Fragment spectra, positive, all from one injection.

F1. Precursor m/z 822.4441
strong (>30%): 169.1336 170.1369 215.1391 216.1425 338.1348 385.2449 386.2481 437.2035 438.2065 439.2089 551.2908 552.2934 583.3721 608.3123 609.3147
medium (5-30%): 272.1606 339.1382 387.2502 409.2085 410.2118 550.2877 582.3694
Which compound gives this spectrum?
Ion C38H61N8O12+, likely [M+H]+ of C38H60N8O12; structure open. What was isolated is the M+1 isotope of that ion. tR 510 s.

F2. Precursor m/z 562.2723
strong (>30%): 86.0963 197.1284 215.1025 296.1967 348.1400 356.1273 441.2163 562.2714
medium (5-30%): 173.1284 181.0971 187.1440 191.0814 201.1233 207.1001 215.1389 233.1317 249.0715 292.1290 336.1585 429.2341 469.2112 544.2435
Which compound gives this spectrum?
Ion C23H40N5O11+, likely [M+H]+ of C23H39N5O11; structure open. Likely class: Carboxylic acids and derivatives. tR 222 s.
Assigned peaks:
m/z 86.0963 C5H12N+
m/z 173.1284 C8H17N2O2+
m/z 181.0971 C9H13N2O2+
m/z 187.1440 C9H19N2O2+
m/z 191.0814 C10H11N2O2+
m/z 197.1284 C10H17N2O2+
m/z 201.1233 C9H17N2O3+
m/z 207.1001 C10H13N3O2+•
m/z 215.1025 C9H15N2O4+
m/z 215.1389 C10H19N2O3+
m/z 233.1317 C18H17+
m/z 249.0715 C8H13N2O7+
m/z 292.1290 C14H18N3O4+
m/z 296.1967 C15H26N3O3+
m/z 336.1585 C21H22NO3+
m/z 348.1400 C13H22N3O8+
m/z 429.2341 C19H33N4O7+
m/z 562.2714 precursor

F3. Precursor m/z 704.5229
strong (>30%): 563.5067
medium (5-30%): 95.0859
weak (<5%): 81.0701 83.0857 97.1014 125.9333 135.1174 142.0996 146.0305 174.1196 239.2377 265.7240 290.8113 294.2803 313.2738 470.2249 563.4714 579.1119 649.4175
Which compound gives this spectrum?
The ion is C38H75NO8P+. tR 855 s.

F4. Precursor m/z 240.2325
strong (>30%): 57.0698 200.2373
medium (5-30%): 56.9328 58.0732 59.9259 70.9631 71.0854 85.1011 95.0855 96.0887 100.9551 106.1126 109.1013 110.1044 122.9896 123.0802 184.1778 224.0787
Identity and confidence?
Ion formula probably C15H30NO+. tR 792 s.
Assigned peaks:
m/z 57.0698 C4H9+
m/z 71.0854 C5H11+
m/z 85.1011 C6H13+
m/z 95.0855 C7H11+
m/z 109.1013 C8H13+
m/z 123.0802 C8H11O+

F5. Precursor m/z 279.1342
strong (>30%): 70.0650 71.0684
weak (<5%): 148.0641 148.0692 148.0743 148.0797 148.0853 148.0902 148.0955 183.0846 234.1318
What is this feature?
Ion formula probably C14H19N2O4+. tR 103 s.
Assigned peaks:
m/z 70.0650 C4H8N+
Possible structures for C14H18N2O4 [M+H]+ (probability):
prolyltyrosine, O=C(O)C(Cc1ccc(O)cc1)NC(=O)C1CCCN1 (0.14)
something else (0.86)

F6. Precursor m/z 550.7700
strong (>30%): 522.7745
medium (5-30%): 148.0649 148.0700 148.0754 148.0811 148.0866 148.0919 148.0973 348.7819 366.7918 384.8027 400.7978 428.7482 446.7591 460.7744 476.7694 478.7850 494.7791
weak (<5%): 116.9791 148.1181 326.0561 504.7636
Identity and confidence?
Likely inorganic or metal-containing ion. tR 635 s.

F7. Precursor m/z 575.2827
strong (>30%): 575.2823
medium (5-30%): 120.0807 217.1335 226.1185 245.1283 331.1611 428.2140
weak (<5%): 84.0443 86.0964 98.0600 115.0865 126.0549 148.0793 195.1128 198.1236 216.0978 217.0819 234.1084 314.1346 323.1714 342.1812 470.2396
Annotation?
Likely NC(=O)CCC(NC(=O)C1CCCN1C(=O)C1CCCN1C(=O)C(N)Cc1ccccc1)C(=O)NC(CO)C(=O)O or a close isomer (C27H38N6O8, [M+H]+). Likely class: Polypeptides. tR 223 s.
Assigned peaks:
m/z 84.0443 C4H6NO+
m/z 86.0964 C5H12N+
m/z 98.0600 C5H8NO+
m/z 115.0865 C5H11N2O+
m/z 120.0807 C8H10N+
m/z 126.0549 C6H8NO2+
m/z 195.1128 C10H15N2O2+
m/z 198.1236 C9H16N3O2+
m/z 216.0978 C8H14N3O4+
m/z 217.0819 C8H13N2O5+
m/z 217.1335 C13H17N2O+
m/z 226.1185 C10H16N3O3+
m/z 234.1084 C8H16N3O5+
m/z 245.1283 C14H17N2O2+
m/z 314.1346 C13H20N3O6+
m/z 323.1714 C15H23N4O4+
m/z 331.1611 C13H23N4O6+
m/z 342.1812 C19H24N3O3+
m/z 428.2140 C18H30N5O7+
m/z 470.2396 C24H32N5O5+
m/z 575.2823 precursor
Possible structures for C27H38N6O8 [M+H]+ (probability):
NC(=O)CCC(NC(=O)C1CCCN1C(=O)C1CCCN1C(=O)C(N)Cc1ccccc1)C(=O)NC(CO)C(=O)O (0.78)
something else (0.22)

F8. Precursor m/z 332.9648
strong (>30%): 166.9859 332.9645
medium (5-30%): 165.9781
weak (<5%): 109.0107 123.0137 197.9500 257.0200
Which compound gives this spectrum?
The ion at 166.9859 would be the monomer if this is a proton-bound dimer. Ranked ion formulas (unconfirmed): C10H6FN2O6S2+ 0.76. The first would be C10H5FN2O6S2 as [M+H]+. tR 586 s.

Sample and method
Organism: Escherichia coli
Mass spectrometer: Orbitrap Fusion Lumos
Preparation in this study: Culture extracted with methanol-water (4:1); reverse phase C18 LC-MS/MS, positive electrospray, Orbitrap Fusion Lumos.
Material: bacterial culture
Genotype: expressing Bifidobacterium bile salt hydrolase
Treatment: cholic acid and deoxycholic acid
Method: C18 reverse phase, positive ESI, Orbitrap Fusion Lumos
Extract: methanol-water (4:1)
Bile acid set: unconjugated (CD)
Strain: BL21(DE3)
Study: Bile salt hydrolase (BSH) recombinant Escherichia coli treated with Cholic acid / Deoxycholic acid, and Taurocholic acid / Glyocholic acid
